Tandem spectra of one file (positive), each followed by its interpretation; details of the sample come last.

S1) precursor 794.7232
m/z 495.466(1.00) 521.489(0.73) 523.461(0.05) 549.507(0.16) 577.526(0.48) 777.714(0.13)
Ion formula probably C49H96NO6+. Observed at 27.3 min.

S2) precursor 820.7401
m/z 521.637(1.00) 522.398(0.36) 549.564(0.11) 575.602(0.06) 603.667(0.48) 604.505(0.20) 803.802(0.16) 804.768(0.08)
Composition C51H98NO6+; not identified further. A better scan would help confirm this. Some main peaks are unassigned, so the spectrum may be mixed. Observed at 27.1 min.

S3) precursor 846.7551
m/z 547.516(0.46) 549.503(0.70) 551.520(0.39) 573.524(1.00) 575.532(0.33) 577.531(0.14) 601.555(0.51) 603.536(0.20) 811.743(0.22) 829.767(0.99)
Composition C53H100NO6+; not identified further. A better scan would help confirm this. Observed at 27.4 min.

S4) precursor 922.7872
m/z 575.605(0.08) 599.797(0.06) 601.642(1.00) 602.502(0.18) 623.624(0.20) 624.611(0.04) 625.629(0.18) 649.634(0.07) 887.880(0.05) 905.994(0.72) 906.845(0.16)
Ion formula probably C59H104NO6+. Observed at 27.1 min.

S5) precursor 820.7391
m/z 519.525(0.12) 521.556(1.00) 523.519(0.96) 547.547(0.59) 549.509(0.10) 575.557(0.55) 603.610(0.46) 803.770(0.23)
Ion formula probably C51H98NO6+. A better scan would help confirm this. Confidence 0.70. Observed at 27.3 min.
Peak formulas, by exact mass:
603.610 C41H79O2+
547.547 C37H71O2+

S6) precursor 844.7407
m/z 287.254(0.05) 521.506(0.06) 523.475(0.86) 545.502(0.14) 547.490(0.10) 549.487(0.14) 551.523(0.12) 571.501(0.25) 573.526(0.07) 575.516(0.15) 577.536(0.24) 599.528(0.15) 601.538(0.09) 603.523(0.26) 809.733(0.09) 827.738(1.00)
Ion formula probably C53H98NO6+. Class: Glycerolipids. Confidence 0.85. Observed at 27.1 min.
Peak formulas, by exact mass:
827.738 C53H97NO5+•
603.523 C38H69NO4+•
573.526 C38H69O3+
549.487 C35H65O4+
523.475 C33H63O4+

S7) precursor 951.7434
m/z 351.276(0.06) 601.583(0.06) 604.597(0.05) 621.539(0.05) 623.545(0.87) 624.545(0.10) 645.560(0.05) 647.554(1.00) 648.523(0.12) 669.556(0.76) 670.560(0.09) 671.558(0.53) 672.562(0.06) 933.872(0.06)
Ion formula probably C61H100NaO6+. Another ion of the same compound would help confirm this. Observed at 27.0 min.

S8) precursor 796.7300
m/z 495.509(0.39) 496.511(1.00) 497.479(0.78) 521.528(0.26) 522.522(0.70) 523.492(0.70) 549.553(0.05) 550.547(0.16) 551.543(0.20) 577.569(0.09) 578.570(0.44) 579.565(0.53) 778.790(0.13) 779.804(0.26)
Ion formula probably C49H96NO6+. What was isolated is the M+2 isotope of that ion. Observed at 27.2 min.

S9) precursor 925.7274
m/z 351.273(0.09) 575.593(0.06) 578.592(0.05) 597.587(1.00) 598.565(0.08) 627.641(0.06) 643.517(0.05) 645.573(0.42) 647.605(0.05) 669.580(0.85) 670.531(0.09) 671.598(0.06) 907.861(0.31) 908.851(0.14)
Composition C59H98NaO6+; not identified further. A better scan would help confirm this. Observed at 27.0 min.

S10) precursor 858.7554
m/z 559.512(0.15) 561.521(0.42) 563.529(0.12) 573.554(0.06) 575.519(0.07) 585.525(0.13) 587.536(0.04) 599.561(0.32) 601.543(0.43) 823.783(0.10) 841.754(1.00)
Ion formula probably C54H100NO6+. Confidence 0.85. Observed at 27.1 min.
Peak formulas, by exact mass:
841.754 C54H99NO5+•
601.543 C36H73O6+
599.561 C37H75O5+
585.525 C39H69O3+
559.512 C37H67O3+

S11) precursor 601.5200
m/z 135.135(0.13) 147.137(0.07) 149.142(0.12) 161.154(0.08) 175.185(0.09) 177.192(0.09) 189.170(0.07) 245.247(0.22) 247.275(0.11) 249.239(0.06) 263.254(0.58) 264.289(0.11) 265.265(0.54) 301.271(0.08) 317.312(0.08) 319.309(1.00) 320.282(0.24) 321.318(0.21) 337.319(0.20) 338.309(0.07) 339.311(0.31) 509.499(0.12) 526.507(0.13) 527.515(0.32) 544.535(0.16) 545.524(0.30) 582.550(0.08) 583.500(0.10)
Ion formula probably C39H69O4+. A better scan would help confirm this. Observed at 27.3 min.

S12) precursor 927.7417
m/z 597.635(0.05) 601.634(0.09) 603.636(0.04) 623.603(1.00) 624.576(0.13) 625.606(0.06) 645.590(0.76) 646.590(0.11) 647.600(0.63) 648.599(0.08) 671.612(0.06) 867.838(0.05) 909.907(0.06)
Ion formula probably C59H100NaO6+. A better scan would help confirm this. Observed at 27.2 min.

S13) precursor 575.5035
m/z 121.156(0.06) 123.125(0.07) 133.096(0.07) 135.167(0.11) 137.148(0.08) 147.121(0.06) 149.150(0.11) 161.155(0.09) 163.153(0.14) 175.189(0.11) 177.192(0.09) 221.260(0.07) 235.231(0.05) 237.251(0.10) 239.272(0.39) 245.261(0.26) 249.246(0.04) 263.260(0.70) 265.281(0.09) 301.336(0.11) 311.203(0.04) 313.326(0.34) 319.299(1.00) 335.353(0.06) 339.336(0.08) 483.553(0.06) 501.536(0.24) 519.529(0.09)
Ion formula probably C37H67O4+. Observed at 27.3 min.

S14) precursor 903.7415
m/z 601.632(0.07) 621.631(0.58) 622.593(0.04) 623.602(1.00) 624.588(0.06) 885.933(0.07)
Composition C57H100NaO6+; not identified further. A better scan would help confirm this. Observed at 27.3 min.

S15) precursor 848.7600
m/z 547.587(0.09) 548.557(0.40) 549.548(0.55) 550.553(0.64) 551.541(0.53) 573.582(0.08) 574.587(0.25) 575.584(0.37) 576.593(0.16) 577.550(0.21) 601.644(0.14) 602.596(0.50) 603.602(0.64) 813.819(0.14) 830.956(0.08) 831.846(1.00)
Ion formula probably C53H100NO6+. What was isolated is the M+2 isotope of that ion. Observed at 27.2 min.

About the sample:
Organism or sample type: Homo sapiens
Instrument: LTQ Velos ETD
This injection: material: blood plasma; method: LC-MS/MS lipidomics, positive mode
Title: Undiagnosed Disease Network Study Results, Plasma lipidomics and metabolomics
